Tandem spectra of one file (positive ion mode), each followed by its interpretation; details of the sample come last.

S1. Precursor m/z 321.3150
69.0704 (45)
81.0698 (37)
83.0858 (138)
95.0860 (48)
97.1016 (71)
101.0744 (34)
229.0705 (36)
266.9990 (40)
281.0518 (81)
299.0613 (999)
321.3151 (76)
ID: Likely siloxane background ion. Estimated probability 0.95. Observed at 165 s.

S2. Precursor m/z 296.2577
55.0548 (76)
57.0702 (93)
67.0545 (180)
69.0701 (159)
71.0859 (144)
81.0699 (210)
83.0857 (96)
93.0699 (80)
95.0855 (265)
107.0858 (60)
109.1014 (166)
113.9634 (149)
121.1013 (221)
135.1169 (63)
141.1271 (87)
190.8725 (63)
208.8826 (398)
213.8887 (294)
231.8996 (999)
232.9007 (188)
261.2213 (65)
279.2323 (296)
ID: Ion formula probably C18H34NO2+. Another ion of the same compound would help confirm this. Much of the strong signal is not assigned to this ion. Observed at 151 s.

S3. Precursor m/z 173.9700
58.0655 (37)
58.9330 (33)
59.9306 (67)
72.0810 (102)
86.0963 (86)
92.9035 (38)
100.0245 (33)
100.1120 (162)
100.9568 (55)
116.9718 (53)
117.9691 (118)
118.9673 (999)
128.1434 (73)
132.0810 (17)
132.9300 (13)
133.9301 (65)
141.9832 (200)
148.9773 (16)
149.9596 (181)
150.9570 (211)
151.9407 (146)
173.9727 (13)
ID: Likely inorganic or metal-containing ion. Estimated probability 0.80. Observed at 355 s.

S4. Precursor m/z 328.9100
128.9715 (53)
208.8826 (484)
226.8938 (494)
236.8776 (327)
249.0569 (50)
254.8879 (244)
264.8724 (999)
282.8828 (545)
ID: Likely inorganic or metal-containing ion. Estimated probability 0.80. Observed at 136 s.

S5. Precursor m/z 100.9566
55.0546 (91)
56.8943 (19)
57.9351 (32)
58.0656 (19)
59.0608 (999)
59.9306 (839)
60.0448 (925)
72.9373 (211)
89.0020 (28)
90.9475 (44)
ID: Likely inorganic or metal-containing ion. A better scan would help confirm this. Estimated probability 0.78. Observed at 630 s.

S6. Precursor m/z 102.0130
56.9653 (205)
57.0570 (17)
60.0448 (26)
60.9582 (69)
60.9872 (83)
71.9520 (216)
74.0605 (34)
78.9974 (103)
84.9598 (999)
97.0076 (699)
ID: Likely inorganic or metal-containing ion. Estimated probability 0.80. Observed at 585 s.

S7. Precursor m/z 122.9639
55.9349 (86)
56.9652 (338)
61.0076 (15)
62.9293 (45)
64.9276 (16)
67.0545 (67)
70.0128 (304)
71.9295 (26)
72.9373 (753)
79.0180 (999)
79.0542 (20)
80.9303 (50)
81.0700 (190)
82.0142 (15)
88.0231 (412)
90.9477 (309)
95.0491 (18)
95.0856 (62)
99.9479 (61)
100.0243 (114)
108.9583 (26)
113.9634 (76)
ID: Likely inorganic or metal-containing ion. Estimated probability 0.80. Observed at 615 s.

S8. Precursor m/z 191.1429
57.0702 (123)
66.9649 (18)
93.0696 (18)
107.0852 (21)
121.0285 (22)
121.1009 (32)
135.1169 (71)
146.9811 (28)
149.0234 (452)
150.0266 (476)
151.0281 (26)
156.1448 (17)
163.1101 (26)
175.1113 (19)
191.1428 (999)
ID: Ion formula probably C13H19O+. This spectrum alone may not be enough to confirm it. Observed at 635 s.

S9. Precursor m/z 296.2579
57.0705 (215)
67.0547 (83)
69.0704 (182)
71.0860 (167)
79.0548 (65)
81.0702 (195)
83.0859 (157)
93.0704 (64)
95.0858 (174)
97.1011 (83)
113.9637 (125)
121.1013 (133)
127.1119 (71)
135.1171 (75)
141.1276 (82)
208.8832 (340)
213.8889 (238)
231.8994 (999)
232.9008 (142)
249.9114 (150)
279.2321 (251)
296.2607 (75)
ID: Ion formula probably C18H34NO2+. Another ion of the same compound would help confirm this. Much of the strong signal is not assigned to this ion. Observed at 631 s.

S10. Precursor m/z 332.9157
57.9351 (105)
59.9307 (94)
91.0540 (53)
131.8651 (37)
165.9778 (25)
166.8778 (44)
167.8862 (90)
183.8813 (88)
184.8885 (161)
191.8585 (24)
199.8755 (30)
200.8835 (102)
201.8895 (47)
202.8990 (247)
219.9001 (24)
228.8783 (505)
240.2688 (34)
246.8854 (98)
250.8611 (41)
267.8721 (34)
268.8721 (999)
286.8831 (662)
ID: Likely inorganic or metal-containing ion. Estimated probability 0.80. Observed at 359 s.

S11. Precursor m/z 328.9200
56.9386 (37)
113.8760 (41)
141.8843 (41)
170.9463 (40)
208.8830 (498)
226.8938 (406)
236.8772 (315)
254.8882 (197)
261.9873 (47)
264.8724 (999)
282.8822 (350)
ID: Likely inorganic or metal-containing ion. Estimated probability 0.80. Observed at 615 s.

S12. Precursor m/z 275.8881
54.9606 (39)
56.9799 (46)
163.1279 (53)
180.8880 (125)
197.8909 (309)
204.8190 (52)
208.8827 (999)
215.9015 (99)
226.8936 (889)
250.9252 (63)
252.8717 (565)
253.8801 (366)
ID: Likely inorganic or metal-containing ion. Estimated probability 0.80. Observed at 429 s.

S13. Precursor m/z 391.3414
57.0703 (265) [C4H9+]
59.9339 (48)
71.0860 (236) [C5H11+]
85.1014 (150) [C6H13+]
89.0597 (999)
133.0861 (375)
151.0967 (81) [C6H15O4+]
195.1222 (79) [C8H19O5+]
ID: Tentatively 2-[2-[2-(2-tetradecoxyethoxy)ethoxy]ethoxy]ethanol, CCCCCCCCCCCCCCOCCOCCOCCOCCO or a related isomer (C22H46O5, [M+H]+). Likely class: Organooxygen compounds. Estimated probability 0.52. Observed at 168 s.
Ranked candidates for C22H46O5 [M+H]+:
  0.38 2-[2-[2-(2-tetradecoxyethoxy)ethoxy]ethoxy]ethanol, CCCCCCCCCCCCCCOCCOCCOCCOCCO
  0.62 something else

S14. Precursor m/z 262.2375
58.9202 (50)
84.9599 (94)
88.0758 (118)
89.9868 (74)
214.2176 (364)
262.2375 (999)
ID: Ion formula probably C14H32NO3+. Observed at 613 s.

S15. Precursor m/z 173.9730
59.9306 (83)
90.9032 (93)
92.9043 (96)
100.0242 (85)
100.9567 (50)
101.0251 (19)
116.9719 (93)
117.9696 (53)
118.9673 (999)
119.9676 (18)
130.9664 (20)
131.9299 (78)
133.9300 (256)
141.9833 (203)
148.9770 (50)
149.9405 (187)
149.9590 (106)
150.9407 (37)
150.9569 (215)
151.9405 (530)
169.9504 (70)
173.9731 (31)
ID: Likely inorganic or metal-containing ion. Estimated probability 0.80. Observed at 839 s.

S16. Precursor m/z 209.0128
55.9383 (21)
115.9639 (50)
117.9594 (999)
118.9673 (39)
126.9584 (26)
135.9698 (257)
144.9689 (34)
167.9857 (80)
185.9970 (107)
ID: Likely inorganic or metal-containing ion. Estimated probability 0.80. Observed at 173 s.

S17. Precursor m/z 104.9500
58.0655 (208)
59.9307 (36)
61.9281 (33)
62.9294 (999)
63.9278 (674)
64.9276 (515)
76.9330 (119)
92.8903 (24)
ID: Likely inorganic or metal-containing ion. Estimated probability 0.80. Observed at 358 s.

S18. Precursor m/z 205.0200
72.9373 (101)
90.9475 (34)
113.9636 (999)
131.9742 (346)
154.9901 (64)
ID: Likely inorganic or metal-containing ion. Estimated probability 0.80. Observed at 824 s.

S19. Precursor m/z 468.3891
57.0702 (140) [C4H9+]
71.0857 (226) [C5H11+]
85.1011 (136) [C6H13+]
89.0596 (999)
133.0856 (340)
183.1191 (61)
249.8109 (69)
406.2167 (70)
456.9651 (64)
ID: Tentatively Hexaethylene glycol monododecyl ether, CCCCCCCCCCCCOCCOCCOCCOCCOCCOCCO or a related isomer (C24H50O7, [M+NH4]+). Estimated probability 0.52. Observed at 161 s.
Ranked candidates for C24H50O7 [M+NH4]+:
  0.47 Hexaethylene glycol monododecyl ether, CCCCCCCCCCCCOCCOCCOCCOCCOCCOCCO
  0.53 something else

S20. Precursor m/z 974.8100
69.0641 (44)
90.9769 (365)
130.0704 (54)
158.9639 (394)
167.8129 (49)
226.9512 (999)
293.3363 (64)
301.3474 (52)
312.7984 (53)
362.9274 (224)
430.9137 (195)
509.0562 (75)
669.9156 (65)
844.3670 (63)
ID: Reads as salt cluster ion (C14H10O24F6Na13+). Estimated probability 0.88. Observed at 350 s.

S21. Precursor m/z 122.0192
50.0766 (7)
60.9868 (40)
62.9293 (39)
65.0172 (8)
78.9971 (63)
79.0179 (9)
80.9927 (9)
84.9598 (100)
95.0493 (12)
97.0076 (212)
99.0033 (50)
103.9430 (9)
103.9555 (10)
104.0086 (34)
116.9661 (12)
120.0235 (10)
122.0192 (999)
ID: Likely inorganic or metal-containing ion. A better scan would help confirm this. Estimated probability 0.78. Observed at 446 s.

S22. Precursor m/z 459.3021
57.0703 (84) [C4H9+]
72.0674 (53)
72.0790 (50)
91.9162 (65)
116.0948 (51)
235.0515 (463) [C12H12O3P+]
255.8637 (63)
278.0538 (67)
291.1136 (700) [C16H20O3P+]
347.1767 (999) [C20H28O3P+]
ID: Likely formula C28H43O3P ([M+H]+, ion C28H44O3P+). Likely class: Benzene and substituted derivatives. Estimated probability 0.88. Observed at 658 s.
Ranked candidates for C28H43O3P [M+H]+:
  0.41 bis(2,4-ditert-butylphenyl) hydrogen phosphite, CC(C)(C)c1ccc(OP(O)Oc2ccc(C(C)(C)C)cc2C(C)(C)C)c(C(C)(C)C)c1
  0.03 bis(3,5-ditert-butylphenyl) hydrogen phosphite, CC(C)(C)c1cc(OP(O)Oc2cc(C(C)(C)C)cc(C(C)(C)C)c2)cc(C(C)(C)C)c1
  0.03 bis(3,4-ditert-butylphenyl) hydrogen phosphite, CC(C)(C)c1ccc(OP(O)Oc2ccc(C(C)(C)C)c(C(C)(C)C)c2)cc1C(C)(C)C
  0.53 something else

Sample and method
MS platform: Q Exactive
This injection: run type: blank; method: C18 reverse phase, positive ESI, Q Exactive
Data set: ABX 3D Mouse Plates 17-21
